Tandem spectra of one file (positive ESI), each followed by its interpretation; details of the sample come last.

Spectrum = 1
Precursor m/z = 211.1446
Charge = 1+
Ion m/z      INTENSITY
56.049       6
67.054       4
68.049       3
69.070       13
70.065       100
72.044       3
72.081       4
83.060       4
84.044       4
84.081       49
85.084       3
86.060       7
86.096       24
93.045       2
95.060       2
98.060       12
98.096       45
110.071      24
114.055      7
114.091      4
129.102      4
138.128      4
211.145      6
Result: Likely formula C11H18N2O2 ([M+H]+, ion C11H19N2O2+). Likely class: Carboxylic acids and derivatives. Eluted at 38 s.
Peak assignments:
- 211.145: precursor
- 114.055: C5H8NO2+ (C6H11N lost)
- 98.096: C6H12N+ (C5H7NO2 lost)
- 98.060: C5H8NO+ (C6H11NO lost)
- 86.096: C5H12N+ (C6H7NO2 lost)
- 86.060: C4H8NO+ (C7H11NO lost)
- 84.081: C5H10N+ (C6H9NO2 lost)
- 84.044: C4H6NO+ (C7H13NO lost)
- 83.060: C4H7N2+ (C7H12O2 lost)
- 72.081: C4H10N+ (C7H9NO2 lost)
- 70.065: C4H8N+ (C7H11NO2 lost)
- 69.070: C5H9+ (C6H10N2O2 lost)
- 56.049: C3H6N+ (C8H13NO2 lost)

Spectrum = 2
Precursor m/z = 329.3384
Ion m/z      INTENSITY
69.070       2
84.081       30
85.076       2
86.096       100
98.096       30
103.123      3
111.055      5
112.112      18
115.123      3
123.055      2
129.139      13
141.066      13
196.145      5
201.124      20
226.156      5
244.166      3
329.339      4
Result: By mass alone: 129.139 C7H17N2+, 112.112 C7H14N+, 98.096 C6H12N+, 86.096 C5H12N+, 84.081 C5H10N+. Formula: undetermined. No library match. Eluted at 46 s.

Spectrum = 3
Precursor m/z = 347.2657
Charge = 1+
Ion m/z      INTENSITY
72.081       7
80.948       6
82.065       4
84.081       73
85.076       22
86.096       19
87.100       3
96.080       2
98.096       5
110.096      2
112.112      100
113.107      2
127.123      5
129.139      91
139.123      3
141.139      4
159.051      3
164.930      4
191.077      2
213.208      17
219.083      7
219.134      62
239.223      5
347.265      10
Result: By mass alone: 129.139 C7H17N2+, 112.112 C7H14N+, 98.096 C6H12N+, 86.096 C5H12N+, 85.076 C4H9N2+, 84.081 C5H10N+, 72.081 C4H10N+. Candidate ion formulas, none certain: C16H35N4O4+ 0.38. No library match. Eluted at 46 s.

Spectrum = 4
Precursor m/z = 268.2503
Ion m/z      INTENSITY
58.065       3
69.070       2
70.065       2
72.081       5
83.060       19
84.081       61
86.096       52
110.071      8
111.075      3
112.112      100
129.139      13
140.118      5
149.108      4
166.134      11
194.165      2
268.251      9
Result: By mass alone: 140.118 C7H14N3+, 129.139 C7H17N2+, 110.071 C5H8N3+, 83.060 C4H7N2+. Candidate ion formulas, none certain: C14H30N5+ 0.13. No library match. Eluted at 45 s.

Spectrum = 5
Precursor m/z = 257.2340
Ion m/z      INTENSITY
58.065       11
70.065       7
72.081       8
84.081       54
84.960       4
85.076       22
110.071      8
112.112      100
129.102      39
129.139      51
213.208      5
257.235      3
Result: Candidate ion formulas, none certain: C13H29N4O+ 0.72. The first would be C13H28N4O as [M+H]+. Under C13H29N4O+: fragments: 213.208 C11H25N4+, 129.139 C7H17N2+, 129.102 C6H13N2O+, 112.112 C7H14N+, 110.071 C5H8N3+, 85.076 C4H9N2+, 84.081 C5H10N+, 72.081 C4H10N+, 70.065 C4H8N+, 58.065 C3H8N+. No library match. Eluted at 41 s.

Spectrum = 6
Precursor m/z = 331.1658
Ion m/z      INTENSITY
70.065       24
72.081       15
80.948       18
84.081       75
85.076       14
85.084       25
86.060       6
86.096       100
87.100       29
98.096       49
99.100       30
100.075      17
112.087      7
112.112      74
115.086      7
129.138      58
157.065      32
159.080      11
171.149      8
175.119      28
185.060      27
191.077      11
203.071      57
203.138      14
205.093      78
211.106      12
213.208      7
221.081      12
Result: Best ion formula, uncertain: C18H23N2O4+. Eluted at 46 s.
Peak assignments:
- 221.081: C12H13O4+ (C6H10N2 lost)
- 203.071: C12H11O3+ (C6H12N2O lost)
- 185.060: C12H9O2+ (C6H14N2O2 lost)
- 159.080: C11H11O+ (C7H12N2O3 lost)
- 157.065: C11H9O+ (C7H14N2O3 lost)
- 129.138: C7H17N2+
- 115.086: C5H11N2O+
- 112.112: C7H14N+
- 100.075: C5H10NO+
- 98.096: C6H12N+
- 86.096: C5H12N+
- 86.060: C4H8NO+
- 85.076: C4H9N2+
- 84.081: C5H10N+
- 72.081: C4H10N+
- 70.065: C4H8N+

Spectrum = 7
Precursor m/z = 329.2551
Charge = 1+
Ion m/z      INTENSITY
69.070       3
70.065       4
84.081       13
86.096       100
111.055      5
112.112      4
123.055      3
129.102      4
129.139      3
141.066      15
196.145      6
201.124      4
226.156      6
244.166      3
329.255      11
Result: Best ion formula, uncertain: C16H33N4O3+. Eluted at 39 s.
Peak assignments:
- 329.255: precursor
- 226.156: C11H20N3O2+ (C5H13NO lost)
- 196.145: C10H18N3O+ (C6H15NO2 lost)
- 141.066: C6H9N2O2+ (C10H24N2O lost)
- 129.102: C6H13N2O+
- 111.055: C5H7N2O+
- 86.096: C5H12N+
- 84.081: C5H10N+

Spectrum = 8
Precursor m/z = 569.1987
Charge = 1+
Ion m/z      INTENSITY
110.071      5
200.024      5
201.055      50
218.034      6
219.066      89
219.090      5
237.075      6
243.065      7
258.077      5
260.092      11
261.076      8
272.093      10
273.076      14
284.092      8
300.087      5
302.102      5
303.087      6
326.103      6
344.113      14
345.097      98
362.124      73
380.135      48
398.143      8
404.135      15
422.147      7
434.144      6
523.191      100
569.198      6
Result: Losses from the precursor: CH2O2 to 523.191. Candidate ion formulas, none certain: C25H33N2O13+ 0.87. Under C25H33N2O13+: fragment formulas: 523.191 C24H31N2O11+, 434.144 C21H24NO9+, 404.135 C20H22NO8+, 398.143 C18H24NO9+, 380.135 C18H22NO8+, 362.124 C18H20NO7+, 345.097 C18H17O7+, 344.113 C18H18NO6+, 326.103 C18H16NO5+, 303.087 C16H15O6+, 302.102 C16H16NO5+, 300.087 C16H14NO5+, 284.092 C16H14NO4+, 273.076 C15H13O5+, 272.093 C15H14NO4+, 261.076 C14H13O5+, 260.092 C14H14NO4+, 258.077 C14H12NO4+, 243.065 C14H11O4+, 237.075 C12H13O5+, 219.066 C12H11O4+, 201.055 C12H9O3+. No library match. Eluted at 44 s.

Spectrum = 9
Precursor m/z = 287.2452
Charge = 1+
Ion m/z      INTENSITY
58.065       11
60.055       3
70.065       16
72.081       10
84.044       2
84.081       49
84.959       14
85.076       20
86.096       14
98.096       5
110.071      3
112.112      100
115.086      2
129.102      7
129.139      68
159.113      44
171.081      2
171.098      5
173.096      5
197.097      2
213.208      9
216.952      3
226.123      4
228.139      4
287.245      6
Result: Best ion formula, uncertain: C14H31N4O2+. This scan alone may not settle the call. Eluted at 42 s.
Candidates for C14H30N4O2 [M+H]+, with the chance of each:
- N1,N12-Diacetylspermine, CC(=O)NCCCNCCCCNCCCNC(C)=O 45%
- other 55%
Peak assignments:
- 287.245: precursor
- 213.208: C11H25N4+ (C3H6O2 lost)
- 159.113: C7H15N2O2+ (C7H16N2 lost)
- 129.139: C7H17N2+ (C7H14N2O2 lost)
- 129.102: C6H13N2O+ (C8H18N2O lost)
- 112.112: C7H14N+ (C7H17N3O2 lost)
- 98.096: C6H12N+ (C8H19N3O2 lost)
- 86.096: C5H12N+
- 85.076: C4H9N2+
- 84.081: C5H10N+
- 72.081: C4H10N+
- 70.065: C4H8N+
- 58.065: C3H8N+

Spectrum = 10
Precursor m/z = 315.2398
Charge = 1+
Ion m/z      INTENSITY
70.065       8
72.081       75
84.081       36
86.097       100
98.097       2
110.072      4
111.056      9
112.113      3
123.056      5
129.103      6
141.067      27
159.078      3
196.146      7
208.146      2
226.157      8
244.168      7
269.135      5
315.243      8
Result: By mass alone: 86.097 C5H12N+, 84.081 C5H10N+, 72.081 C4H10N+, 70.065 C4H8N+. Candidate ion formulas, none certain: C15H31N4O3+ 0.15. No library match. Eluted at 42 s.

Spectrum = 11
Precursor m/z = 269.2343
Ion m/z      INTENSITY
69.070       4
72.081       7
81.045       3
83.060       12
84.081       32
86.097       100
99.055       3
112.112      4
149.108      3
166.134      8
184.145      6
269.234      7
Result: Best ion formula, uncertain: C14H29N4O+. Another ion of the same compound would help confirm this. Eluted at 46 s.
Peak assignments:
- 269.234: precursor
- 184.145: C9H18N3O+ (C5H11N lost)
- 166.134: C9H16N3+ (C5H13NO lost)
- 112.112: C7H14N+ (C7H15N3O lost)
- 86.097: C5H12N+ (C9H17N3O lost)
- 84.081: C5H10N+ (C9H19N3O lost)
- 83.060: C4H7N2+ (C10H22N2O lost)
- 72.081: C4H10N+ (C10H19N3O lost)

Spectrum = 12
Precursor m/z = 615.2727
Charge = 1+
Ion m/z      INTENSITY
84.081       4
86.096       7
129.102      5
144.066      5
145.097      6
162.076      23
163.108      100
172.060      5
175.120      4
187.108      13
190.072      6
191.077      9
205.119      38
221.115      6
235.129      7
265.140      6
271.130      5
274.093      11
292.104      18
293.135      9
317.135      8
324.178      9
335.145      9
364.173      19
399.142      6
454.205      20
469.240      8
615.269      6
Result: Likely formula C23H42N4O15 ([M+H]+, ion C23H43N4O15+). Eluted at 45 s.
Peak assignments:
- 615.269: precursor
- 469.240: C19H37N2O11+ (C4H6N2O4 lost)
- 335.145: C13H23N2O8+
- 317.135: C13H21N2O7+
- 293.135: C11H21N2O7+
- 292.104: C14H16N2O5+•
- 265.140: C10H21N2O6+
- 235.129: C9H19N2O5+
- 205.119: C8H17N2O4+
- 191.077: C5H11N4O4+
- 190.072: C7H12NO5+
- 187.108: C8H15N2O3+
- 172.060: C7H10NO4+
- 163.108: C6H15N2O3+
- 162.076: C6H12NO4+
- 145.097: C6H13N2O2+
- 144.066: C6H10NO3+
- 129.102: C6H13N2O+
- 86.096: C5H12N+
- 84.081: C5H10N+

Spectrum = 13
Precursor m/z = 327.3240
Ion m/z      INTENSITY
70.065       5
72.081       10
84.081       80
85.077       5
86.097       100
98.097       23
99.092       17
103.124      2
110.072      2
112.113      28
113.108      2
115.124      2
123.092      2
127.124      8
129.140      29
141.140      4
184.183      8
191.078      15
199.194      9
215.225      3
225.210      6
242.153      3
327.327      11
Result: By mass alone: 99.092 C5H11N2+, 98.097 C6H12N+, 86.097 C5H12N+, 84.081 C5H10N+, 72.081 C4H10N+. Formula: undetermined. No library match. Eluted at 45 s.

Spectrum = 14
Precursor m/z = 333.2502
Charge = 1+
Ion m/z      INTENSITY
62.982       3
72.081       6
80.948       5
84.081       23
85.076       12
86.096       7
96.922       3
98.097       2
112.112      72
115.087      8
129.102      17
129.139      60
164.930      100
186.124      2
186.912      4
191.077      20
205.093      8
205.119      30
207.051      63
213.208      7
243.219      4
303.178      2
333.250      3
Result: By mass alone: 129.139 C7H17N2+, 129.102 C6H13N2O+, 115.087 C5H11N2O+, 112.112 C7H14N+, 86.096 C5H12N+, 85.076 C4H9N2+, 84.081 C5H10N+, 72.081 C4H10N+. Formula: undetermined. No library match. Eluted at 46 s.

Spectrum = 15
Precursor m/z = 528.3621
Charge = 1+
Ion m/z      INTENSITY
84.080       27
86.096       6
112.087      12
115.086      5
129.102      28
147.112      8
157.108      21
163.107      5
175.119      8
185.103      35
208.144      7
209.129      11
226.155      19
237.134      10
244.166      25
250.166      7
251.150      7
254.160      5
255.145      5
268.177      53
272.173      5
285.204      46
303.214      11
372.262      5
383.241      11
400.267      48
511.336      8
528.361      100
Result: Best ion formula, uncertain: C23H46N9O5+. Eluted at 45 s.
Peak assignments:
- 528.361: precursor
- 511.336: C23H43N8O5+ (NH3 lost)
- 400.267: C17H34N7O4+ (C6H12N2O lost)
- 383.241: C17H31N6O4+ (C6H15N3O lost)
- 372.262: C17H34N5O4+ (C6H12N4O lost)
- 303.214: C12H27N6O3+
- 285.204: C12H25N6O2+
- 268.177: C12H22N5O2+
- 255.145: C11H19N4O3+
- 254.160: C11H20N5O2+
- 251.150: C12H19N4O2+
- 244.166: C11H22N3O3+
- 237.134: C11H17N4O2+
- 226.155: C11H20N3O2+
- 209.129: C11H17N2O2+
- 208.144: C11H18N3O+
- 185.103: C7H13N4O2+
- 175.119: C6H15N4O2+
- 163.107: C6H15N2O3+
- 157.108: C6H13N4O+
- 147.112: C6H15N2O2+
- 129.102: C6H13N2O+
- 115.086: C5H11N2O+
- 112.087: C5H10N3+
- 86.096: C5H12N+
- 84.080: C5H10N+

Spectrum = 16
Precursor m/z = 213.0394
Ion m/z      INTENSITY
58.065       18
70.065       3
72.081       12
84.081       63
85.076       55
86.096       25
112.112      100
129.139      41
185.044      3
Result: Formula: undetermined. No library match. Eluted at 42 s.

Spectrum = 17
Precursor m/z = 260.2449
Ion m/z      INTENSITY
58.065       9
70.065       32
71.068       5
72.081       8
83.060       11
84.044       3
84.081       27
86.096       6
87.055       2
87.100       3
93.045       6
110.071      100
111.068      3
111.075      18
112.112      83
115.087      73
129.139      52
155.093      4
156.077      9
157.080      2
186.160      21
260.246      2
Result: [M+H]+ of C12H29N5O; a weak lead is NCCCNCCCCNCCCNC(=O)CN or something close to it. Likely class: Carboxylic acids and derivatives. Eluted at 42 s.
Candidates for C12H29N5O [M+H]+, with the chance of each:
- NCCCNCCCCNCCCNC(=O)CN 37%
- other 63%
Peak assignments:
- 260.246: precursor
- 186.160: C9H20N3O+ (C3H10N2 lost)
- 129.139: C7H17N2+ (C5H13N3O lost)
- 115.087: C5H11N2O+ (C7H19N3 lost)
- 112.112: C7H14N+ (C5H16N4O lost)
- 110.071: C5H8N3+ (C7H22N2O lost)
- 93.045: C5H5N2+ (C7H25N3O lost)
- 86.096: C5H12N+ (C7H18N4O lost)
- 84.081: C5H10N+ (C7H20N4O lost)
- 83.060: C4H7N2+ (C8H23N3O lost)
- 72.081: C4H10N+ (C8H20N4O lost)
- 70.065: C4H8N+ (C8H22N4O lost)
- 58.065: C3H8N+

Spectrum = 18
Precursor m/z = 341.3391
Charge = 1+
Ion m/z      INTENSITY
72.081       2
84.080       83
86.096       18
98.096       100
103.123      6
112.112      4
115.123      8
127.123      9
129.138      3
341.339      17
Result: By mass alone: 127.123 C7H15N2+, 115.123 C6H15N2+, 103.123 C5H15N2+, 98.096 C6H12N+, 86.096 C5H12N+, 84.080 C5H10N+. Candidate ion formulas, none certain: C18H41N6+ 0.30. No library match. Eluted at 45 s.

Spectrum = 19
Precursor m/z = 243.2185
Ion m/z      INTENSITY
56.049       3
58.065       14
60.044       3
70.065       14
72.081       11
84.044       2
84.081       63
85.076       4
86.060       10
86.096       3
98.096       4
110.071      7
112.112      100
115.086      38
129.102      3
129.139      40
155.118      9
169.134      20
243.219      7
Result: Best ion formula, uncertain: C12H27N4O+. Eluted at 41 s.
Peak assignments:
- 243.219: precursor
- 169.134: C9H17N2O+ (C3H10N2 lost)
- 155.118: C8H15N2O+ (C4H12N2 lost)
- 129.139: C7H17N2+ (C5H10N2O lost)
- 115.086: C5H11N2O+ (C7H16N2 lost)
- 112.112: C7H14N+ (C5H13N3O lost)
- 110.071: C5H8N3+ (C7H19NO lost)
- 98.096: C6H12N+ (C6H15N3O lost)
- 86.060: C4H8NO+ (C8H19N3 lost)
- 85.076: C4H9N2+ (C8H18N2O lost)
- 84.081: C5H10N+ (C7H17N3O lost)
- 72.081: C4H10N+ (C8H17N3O lost)
- 70.065: C4H8N+ (C8H19N3O lost)
- 58.065: C3H8N+ (C9H19N3O lost)

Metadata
Sample origin: Escherichia coli
Acquired on: Orbitrap ID-X
Medium: LB
Method: Orbitrap ID-X LC-MS/MS
Extract: XAD resin
Study: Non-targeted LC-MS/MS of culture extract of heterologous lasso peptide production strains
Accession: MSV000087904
